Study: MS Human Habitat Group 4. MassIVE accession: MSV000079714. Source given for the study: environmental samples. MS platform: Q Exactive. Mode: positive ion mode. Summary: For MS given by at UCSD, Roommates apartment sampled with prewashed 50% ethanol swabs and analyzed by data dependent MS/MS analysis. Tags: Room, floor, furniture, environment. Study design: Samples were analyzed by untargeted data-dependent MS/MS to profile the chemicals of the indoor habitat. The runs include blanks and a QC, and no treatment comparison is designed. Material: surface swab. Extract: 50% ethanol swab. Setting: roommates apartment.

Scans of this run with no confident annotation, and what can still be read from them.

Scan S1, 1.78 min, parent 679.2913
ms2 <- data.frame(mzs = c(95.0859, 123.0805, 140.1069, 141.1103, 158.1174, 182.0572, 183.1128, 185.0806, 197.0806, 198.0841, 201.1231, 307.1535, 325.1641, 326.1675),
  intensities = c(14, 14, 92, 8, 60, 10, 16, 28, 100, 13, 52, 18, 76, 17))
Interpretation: Fragments with one fitting formula: 123.0805 C8H11O+, 95.0859 C7H11+. No confident formula. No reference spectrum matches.

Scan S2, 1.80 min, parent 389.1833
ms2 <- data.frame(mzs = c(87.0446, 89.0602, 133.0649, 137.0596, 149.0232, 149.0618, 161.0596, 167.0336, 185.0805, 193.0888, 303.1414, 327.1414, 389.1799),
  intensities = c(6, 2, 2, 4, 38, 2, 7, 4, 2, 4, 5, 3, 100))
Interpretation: Fragments with one fitting formula: 89.0602 C4H9O2+, 87.0446 C4H7O2+. No confident formula. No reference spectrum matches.

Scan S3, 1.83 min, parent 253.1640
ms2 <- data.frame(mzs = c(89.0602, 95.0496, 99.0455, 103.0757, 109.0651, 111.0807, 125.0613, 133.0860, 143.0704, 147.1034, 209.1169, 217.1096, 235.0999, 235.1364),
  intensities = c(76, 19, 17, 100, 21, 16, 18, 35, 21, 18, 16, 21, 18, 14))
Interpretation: Ion C11H25O6+, likely [M+H]+ of C11H24O6; structure open. Likely class: Organooxygen compounds. A better scan would help confirm this.
Peak formulas, by exact mass: 89.0602 C4H9O2+; 95.0496 C6H7O+; 103.0757 C5H11O2+; 109.0651 C7H9O+; 111.0807 C7H11O+; 133.0860 C6H13O3+

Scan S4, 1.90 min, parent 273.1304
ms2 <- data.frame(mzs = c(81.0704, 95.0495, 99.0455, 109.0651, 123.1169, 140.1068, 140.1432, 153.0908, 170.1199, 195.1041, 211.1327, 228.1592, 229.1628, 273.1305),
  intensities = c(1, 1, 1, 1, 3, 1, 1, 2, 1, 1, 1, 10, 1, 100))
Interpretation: Fragments with one fitting formula: 123.1169 C9H15+, 109.0651 C7H9O+, 95.0495 C6H7O+, 81.0704 C6H9+. No confident formula. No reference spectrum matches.

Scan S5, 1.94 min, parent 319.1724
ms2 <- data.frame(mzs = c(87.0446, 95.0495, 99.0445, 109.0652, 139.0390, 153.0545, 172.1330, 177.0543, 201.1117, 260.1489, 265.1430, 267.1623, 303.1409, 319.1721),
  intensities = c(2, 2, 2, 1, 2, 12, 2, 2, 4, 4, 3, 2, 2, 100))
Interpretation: Best ion formula, uncertain: C13H28NaO7+. This ion alone may not settle the call.
Peak formulas, by exact mass: 87.0446 C4H7O2+; 95.0495 C6H7O+; 99.0445 C5H7O2+; 109.0652 C7H9O+; 139.0390 C7H7O3+; 153.0545 C8H9O3+; 201.1117 C10H17O4+; 303.1409 C12H24NaO7+ (loss of CH4); 319.1721 C13H28NaO7+ precursor

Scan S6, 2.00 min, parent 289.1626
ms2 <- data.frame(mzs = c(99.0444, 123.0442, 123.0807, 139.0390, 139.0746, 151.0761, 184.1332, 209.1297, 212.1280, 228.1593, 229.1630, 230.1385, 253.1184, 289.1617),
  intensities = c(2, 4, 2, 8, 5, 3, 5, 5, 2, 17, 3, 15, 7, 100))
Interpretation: Best ion formula, uncertain: C12H26NaO6+. This ion alone may not settle the call.

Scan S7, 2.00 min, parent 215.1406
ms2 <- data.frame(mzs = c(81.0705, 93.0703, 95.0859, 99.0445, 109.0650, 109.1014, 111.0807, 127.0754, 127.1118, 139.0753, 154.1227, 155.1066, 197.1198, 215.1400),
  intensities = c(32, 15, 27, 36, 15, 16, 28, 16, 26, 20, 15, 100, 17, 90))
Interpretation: Best ion formula, uncertain: C10H19N2O3+.
Peak formulas, by exact mass: 81.0705 C6H9+; 93.0703 C7H9+; 95.0859 C7H11+; 99.0445 C5H7O2+; 109.0650 C7H9O+; 109.1014 C8H13+; 111.0807 C7H11O+; 127.0754 C7H11O2+ (loss of C3H8N2O); 127.1118 C8H15O+ (loss of C2H4N2O2); 139.0753 C8H11O2+ (loss of C2H8N2O); 154.1227 C9H16NO+ (loss of CH3NO2); 155.1066 C9H15O2+ (loss of CH4N2O); 215.1400 C10H19N2O3+ precursor

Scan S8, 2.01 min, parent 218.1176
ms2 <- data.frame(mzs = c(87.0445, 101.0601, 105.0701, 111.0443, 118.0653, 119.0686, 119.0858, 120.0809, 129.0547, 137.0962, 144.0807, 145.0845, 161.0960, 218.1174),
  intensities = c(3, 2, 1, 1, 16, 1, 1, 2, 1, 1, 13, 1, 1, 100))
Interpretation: Ion C13H16NO2+, likely [M+H]+ of C13H15NO2; structure open.
Peak formulas, by exact mass: 87.0445 C4H7O2+; 101.0601 C5H9O2+; 105.0701 C8H9+; 111.0443 C6H7O2+; 118.0653 C8H8N+; 119.0858 C9H11+ (loss of C4H5NO2); 120.0809 C8H10N+ (loss of C5H6O2); 137.0962 C9H13O+ (loss of C4H3NO); 144.0807 C10H10N+ (loss of C3H6O2); 161.0960 C11H13O+ (loss of C2H3NO); 218.1174 C13H16NO2+ precursor

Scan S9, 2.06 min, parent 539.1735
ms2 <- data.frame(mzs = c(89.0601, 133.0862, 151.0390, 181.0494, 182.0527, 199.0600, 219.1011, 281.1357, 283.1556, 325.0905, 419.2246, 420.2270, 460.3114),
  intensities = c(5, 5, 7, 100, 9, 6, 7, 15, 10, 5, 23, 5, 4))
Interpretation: Fragments with one fitting formula: 133.0862 C6H13O3+, 89.0601 C4H9O2+. No confident formula. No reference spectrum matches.

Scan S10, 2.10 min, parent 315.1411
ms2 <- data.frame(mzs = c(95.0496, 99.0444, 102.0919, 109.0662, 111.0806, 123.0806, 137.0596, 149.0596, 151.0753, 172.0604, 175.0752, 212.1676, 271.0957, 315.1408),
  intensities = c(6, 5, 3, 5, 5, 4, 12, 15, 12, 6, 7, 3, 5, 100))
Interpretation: Fragments with one fitting formula: 123.0806 C8H11O+, 111.0806 C7H11O+, 102.0919 C5H12NO+, 99.0444 C5H7O2+, 95.0496 C6H7O+. No confident formula. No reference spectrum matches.

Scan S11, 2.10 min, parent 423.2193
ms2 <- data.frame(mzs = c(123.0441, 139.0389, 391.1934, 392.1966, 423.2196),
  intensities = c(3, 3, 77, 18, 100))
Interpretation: Ion C17H36NaO10+, likely [M+Na]+ of C17H36O10; structure open. This ion alone may not settle the call.
Peak formulas, by exact mass: 123.0441 C7H7O2+; 139.0389 C7H7O3+; 391.1934 C16H32NaO9+ (loss of CH4O); 423.2196 C17H36NaO10+ precursor

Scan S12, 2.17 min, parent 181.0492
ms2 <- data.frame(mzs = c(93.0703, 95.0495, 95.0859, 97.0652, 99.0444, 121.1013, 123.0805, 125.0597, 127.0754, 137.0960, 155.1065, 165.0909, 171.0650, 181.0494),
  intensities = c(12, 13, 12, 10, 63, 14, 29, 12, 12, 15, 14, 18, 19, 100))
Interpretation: Composition C9H9O4+; not identified further. Possibly formed in the source.

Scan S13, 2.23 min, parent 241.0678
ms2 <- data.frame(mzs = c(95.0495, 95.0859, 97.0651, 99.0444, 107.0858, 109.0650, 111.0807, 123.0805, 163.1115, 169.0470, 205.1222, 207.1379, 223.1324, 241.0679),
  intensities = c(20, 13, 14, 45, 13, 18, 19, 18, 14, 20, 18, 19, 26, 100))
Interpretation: Best ion formula, uncertain: C9H14NaO6+. This spectrum alone may not be enough to confirm it.
Peak formulas, by exact mass: 95.0495 C6H7O+; 95.0859 C7H11+; 97.0651 C6H9O+; 99.0444 C5H7O2+; 109.0650 C7H9O+; 111.0807 C7H11O+; 123.0805 C8H11O+; 169.0470 C6H10NaO4+ (loss of C3H4O2); 241.0679 C9H14NaO6+ precursor

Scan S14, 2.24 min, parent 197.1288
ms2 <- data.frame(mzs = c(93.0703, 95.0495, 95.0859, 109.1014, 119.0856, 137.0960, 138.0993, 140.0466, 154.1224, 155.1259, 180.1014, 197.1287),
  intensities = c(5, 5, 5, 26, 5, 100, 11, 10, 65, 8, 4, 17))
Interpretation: Ion C10H17N2O2+, likely [M+H]+ of C10H16N2O2; structure open.
Peak formulas, by exact mass: 93.0703 C7H9+; 95.0495 C6H7O+; 95.0859 C7H11+; 109.1014 C8H13+ (loss of C2H4N2O2); 119.0856 C9H11+ (loss of CH6N2O2); 137.0960 C9H13O+ (loss of CH4N2O); 154.1224 C9H16NO+ (loss of HNCO); 180.1014 C10H14NO2+ (loss of NH3); 197.1287 C10H17N2O2+ precursor

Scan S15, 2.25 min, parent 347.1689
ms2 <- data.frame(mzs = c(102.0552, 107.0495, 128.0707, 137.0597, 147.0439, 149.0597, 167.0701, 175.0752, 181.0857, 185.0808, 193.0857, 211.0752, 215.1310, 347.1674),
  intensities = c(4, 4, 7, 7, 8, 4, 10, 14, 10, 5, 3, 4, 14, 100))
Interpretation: Fragments with one fitting formula: 128.0707 C6H10NO2+, 107.0495 C7H7O+, 102.0552 C4H8NO2+. No confident formula. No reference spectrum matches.

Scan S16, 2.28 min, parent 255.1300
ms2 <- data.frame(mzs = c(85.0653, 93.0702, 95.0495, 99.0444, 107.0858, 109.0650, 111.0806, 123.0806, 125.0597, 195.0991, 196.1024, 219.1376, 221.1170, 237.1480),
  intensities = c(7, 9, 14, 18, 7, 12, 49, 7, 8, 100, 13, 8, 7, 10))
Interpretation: Fragments with one fitting formula: 111.0806 C7H11O+, 99.0444 C5H7O2+. No confident formula. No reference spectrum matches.

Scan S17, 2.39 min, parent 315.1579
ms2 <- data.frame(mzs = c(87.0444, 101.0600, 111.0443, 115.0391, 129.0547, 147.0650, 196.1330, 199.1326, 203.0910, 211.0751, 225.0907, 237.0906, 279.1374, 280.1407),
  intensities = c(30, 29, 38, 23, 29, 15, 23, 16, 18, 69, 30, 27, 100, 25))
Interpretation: Best ion formula, uncertain: C19H23O4+.
Peak formulas, by exact mass: 87.0444 C4H7O2+; 101.0600 C5H9O2+; 111.0443 C6H7O2+; 115.0391 C5H7O3+; 129.0547 C6H9O3+; 147.0650 C6H11O4+; 199.1326 C11H19O3+; 211.0751 C14H11O2+; 225.0907 C15H13O2+ (loss of C4H10O2); 237.0906 C16H13O2+ (loss of C3H10O2); 279.1374 C19H19O2+ (loss of 2 H2O)

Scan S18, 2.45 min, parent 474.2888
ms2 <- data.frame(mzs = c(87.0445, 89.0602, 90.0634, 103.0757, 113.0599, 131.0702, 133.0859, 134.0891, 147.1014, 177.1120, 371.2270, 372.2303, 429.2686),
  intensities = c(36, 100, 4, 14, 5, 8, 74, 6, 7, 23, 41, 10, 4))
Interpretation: Ion C20H44NO11+, likely [M+NH4]+ of C20H40O11; structure open.
Possible structures for C20H40O11 [M+NH4]+ (probability): O=C(O)CCCOCCOCCOCCOCCOCCOCCOCCOCCO (in silico), p=7%; COC(=O)CCOCCOCCOCCOCCOCCOCCOCCOCCO, p=6%; not listed, p=87%
Peak formulas, by exact mass: 87.0445 C4H7O2+; 89.0602 C4H9O2+; 103.0757 C5H11O2+; 113.0599 C6H9O2+; 131.0702 C6H11O3+; 133.0859 C6H13O3+; 147.1014 C7H15O3+; 177.1120 C8H17O4+; 371.2270 C16H35O9+; 429.2686 C19H41O10+ (loss of CH3NO)

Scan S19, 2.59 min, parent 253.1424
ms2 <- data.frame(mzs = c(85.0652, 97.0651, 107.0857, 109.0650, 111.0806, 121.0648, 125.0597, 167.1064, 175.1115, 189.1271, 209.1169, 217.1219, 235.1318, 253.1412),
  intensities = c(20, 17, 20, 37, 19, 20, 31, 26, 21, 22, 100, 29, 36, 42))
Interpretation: Best ion formula, uncertain: C14H21O4+.
Peak formulas, by exact mass: 85.0652 C5H9O+; 97.0651 C6H9O+; 107.0857 C8H11+; 109.0650 C7H9O+; 111.0806 C7H11O+; 121.0648 C8H9O+; 125.0597 C7H9O2+; 167.1064 C10H15O2+ (loss of C4H6O2); 175.1115 C12H15O+ (loss of C2H6O3); 189.1271 C13H17O+ (loss of CH2O2 + H2O); 209.1169 C12H17O3+ (loss of C2H4O); 217.1219 C14H17O2+ (loss of 2 H2O); 253.1412 C14H21O4+ precursor

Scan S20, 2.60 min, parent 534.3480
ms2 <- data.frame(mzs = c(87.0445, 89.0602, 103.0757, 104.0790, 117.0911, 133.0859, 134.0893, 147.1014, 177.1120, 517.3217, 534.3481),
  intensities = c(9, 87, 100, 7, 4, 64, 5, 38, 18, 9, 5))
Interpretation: [M+NH4]+ of C23H48O12, probably COCCOCCOCCOCCOCCOCCOCCOCCOCCOCCOCCO. Likely class: Organooxygen compounds.
Possible structures for C23H48O12 [M+NH4]+ (probability): COCCOCCOCCOCCOCCOCCOCCOCCOCCOCCOCCO, p=77%; not listed, p=23%
Peak formulas, by exact mass: 87.0445 C4H7O2+; 89.0602 C4H9O2+; 103.0757 C5H11O2+ from *CCOCCOC; 117.0911 C6H13O2+; 133.0859 C6H13O3+; 147.1014 C7H15O3+ from *CCOCCOCCOC; 177.1120 C8H17O4+; 517.3217 C23H49O12+ (loss of NH3); 534.3481 C23H52NO12+ precursor

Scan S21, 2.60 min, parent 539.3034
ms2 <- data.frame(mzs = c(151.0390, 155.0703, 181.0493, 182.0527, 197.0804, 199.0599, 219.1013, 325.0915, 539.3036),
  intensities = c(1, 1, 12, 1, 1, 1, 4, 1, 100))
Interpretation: [M+Na]+ of C23H48O12; best candidate, uncertain: COCCOCCOCCOCCOCCOCCOCCOCCOCCOCCOCCO. Likely class: Organooxygen compounds. This ion alone may not settle the call.
Peak formulas, by exact mass: 151.0390 C8H7O3+; 155.0703 C8H11O3+; 181.0493 C9H9O4+; 197.0804 C10H13O4+; 199.0599 C9H11O5+; 219.1013 C13H15O3+; 539.3036 C23H48NaO12+ precursor

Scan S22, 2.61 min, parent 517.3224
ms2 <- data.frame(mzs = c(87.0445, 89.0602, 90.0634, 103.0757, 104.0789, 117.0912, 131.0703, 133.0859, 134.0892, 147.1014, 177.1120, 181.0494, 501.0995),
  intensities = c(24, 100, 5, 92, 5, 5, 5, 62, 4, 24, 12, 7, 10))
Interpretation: [M+H]+ of C23H48O12; best candidate, uncertain: COCCOCCOCCOCCOCCOCCOCCOCCOCCOCCOCCO. Likely class: Organooxygen compounds.
Possible structures for C23H48O12 [M+H]+ (probability): COCCOCCOCCOCCOCCOCCOCCOCCOCCOCCOCCO, p=69%; not listed, p=31%
Peak formulas, by exact mass: 87.0445 C4H7O2+; 89.0602 C4H9O2+; 103.0757 C5H11O2+; 117.0912 C6H13O2+; 131.0703 C6H11O3+; 133.0859 C6H13O3+; 147.1014 C7H15O3+; 177.1120 C8H17O4+; 181.0494 C9H9O4+

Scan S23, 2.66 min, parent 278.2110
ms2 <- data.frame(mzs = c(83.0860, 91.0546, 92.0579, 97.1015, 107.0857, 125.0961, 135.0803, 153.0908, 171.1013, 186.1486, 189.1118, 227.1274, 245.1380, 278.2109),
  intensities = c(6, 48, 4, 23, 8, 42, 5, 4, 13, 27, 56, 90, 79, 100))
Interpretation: Ion C17H28NO2+, likely [M]+ of C17H28NO2; structure open.

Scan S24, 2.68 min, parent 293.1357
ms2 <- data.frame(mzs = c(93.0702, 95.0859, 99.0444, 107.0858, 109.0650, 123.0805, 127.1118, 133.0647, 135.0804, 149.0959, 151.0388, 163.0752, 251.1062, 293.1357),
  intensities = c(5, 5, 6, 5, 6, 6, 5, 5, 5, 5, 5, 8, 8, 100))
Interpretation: Best ion formula, uncertain: C14H22NaO5+.
Peak formulas, by exact mass: 93.0702 C7H9+; 95.0859 C7H11+; 99.0444 C5H7O2+; 107.0858 C8H11+; 109.0650 C7H9O+; 123.0805 C8H11O+; 127.1118 C8H15O+; 133.0647 C9H9O+; 135.0804 C9H11O+; 149.0959 C10H13O+; 151.0388 C8H7O3+; 163.0752 C10H11O2+; 293.1357 C14H22NaO5+ precursor

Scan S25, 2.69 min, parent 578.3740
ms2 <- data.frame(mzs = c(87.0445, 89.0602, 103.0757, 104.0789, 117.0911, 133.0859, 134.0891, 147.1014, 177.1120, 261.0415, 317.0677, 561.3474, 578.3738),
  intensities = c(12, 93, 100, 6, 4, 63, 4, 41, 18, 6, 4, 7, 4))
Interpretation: [M+NH4]+ of C25H52O13, probably COCCOCCOCCOCCOCCOCCOCCOCCOCCOCCOCCOCCO. Likely class: Organooxygen compounds.
Possible structures for C25H52O13 [M+NH4]+ (probability): COCCOCCOCCOCCOCCOCCOCCOCCOCCOCCOCCOCCO, p=70%; not listed, p=30%
Peak formulas, by exact mass: 87.0445 C4H7O2+; 89.0602 C4H9O2+; 103.0757 C5H11O2+ from *CCOCCOC; 117.0911 C6H13O2+; 133.0859 C6H13O3+; 147.1014 C7H15O3+ from *CCOCCOCCOC; 177.1120 C8H17O4+; 561.3474 C25H53O13+ (loss of NH3); 578.3738 C25H56NO13+ precursor

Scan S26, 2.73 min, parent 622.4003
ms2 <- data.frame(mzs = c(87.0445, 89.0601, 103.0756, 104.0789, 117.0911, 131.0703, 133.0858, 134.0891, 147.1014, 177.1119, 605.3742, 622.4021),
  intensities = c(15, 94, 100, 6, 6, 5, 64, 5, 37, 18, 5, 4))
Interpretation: [M+NH4]+ of C27H56O14; best candidate, uncertain: COCCOCCOCCOCCOCCOCCOCCOCCOCCOCCOCCOCCOCCO. Likely class: Organooxygen compounds.
Possible structures for C27H56O14 [M+NH4]+ (probability): COCCOCCOCCOCCOCCOCCOCCOCCOCCOCCOCCOCCOCCO, p=65%; not listed, p=35%
Peak formulas, by exact mass: 87.0445 C4H7O2+; 89.0601 C4H9O2+; 103.0756 C5H11O2+; 117.0911 C6H13O2+; 131.0703 C6H11O3+; 133.0858 C6H13O3+; 147.1014 C7H15O3+; 177.1119 C8H17O4+; 605.3742 C27H57O14+ (loss of NH3); 622.4021 C27H60NO14+ precursor

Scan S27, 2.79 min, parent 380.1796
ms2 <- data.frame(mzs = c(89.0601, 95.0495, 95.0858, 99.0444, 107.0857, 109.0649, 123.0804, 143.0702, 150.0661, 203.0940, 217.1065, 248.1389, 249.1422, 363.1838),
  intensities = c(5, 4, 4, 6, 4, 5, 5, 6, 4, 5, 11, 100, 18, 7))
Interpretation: Mass differences fit C5H8O4 to 248.1389. Fragments with one fitting formula: 143.0702 C7H11O3+, 99.0444 C5H7O2+, 89.0601 C4H9O2+. No confident formula. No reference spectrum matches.

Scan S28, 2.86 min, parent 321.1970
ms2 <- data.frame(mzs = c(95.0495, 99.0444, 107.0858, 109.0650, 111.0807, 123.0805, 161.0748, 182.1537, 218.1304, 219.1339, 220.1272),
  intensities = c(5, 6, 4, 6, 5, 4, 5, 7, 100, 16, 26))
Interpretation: Fragments with one fitting formula: 111.0807 C7H11O+, 109.0650 C7H9O+, 99.0444 C5H7O2+, 95.0495 C6H7O+. No confident formula. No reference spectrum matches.

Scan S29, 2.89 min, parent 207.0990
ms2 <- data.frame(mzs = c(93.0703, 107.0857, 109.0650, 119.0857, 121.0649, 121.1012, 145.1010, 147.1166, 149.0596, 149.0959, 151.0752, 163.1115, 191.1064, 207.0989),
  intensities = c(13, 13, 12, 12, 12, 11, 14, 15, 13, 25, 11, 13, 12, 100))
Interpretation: Ion C10H16NaO3+, likely [M+Na]+ of C10H16O3; structure open. This ion alone may not settle the call.
Peak formulas, by exact mass: 93.0703 C7H9+; 107.0857 C8H11+; 109.0650 C7H9O+ (loss of C3H7NaO2); 119.0857 C9H11+ (loss of CH5NaO3); 121.0649 C8H9O+ (loss of C2H7NaO2); 121.1012 C9H13+ (loss of CH3NaO3); 149.0959 C10H13O+ (loss of H3NaO2); 151.0752 C9H11O2+ (loss of CH5NaO); 207.0989 C10H16NaO3+ precursor
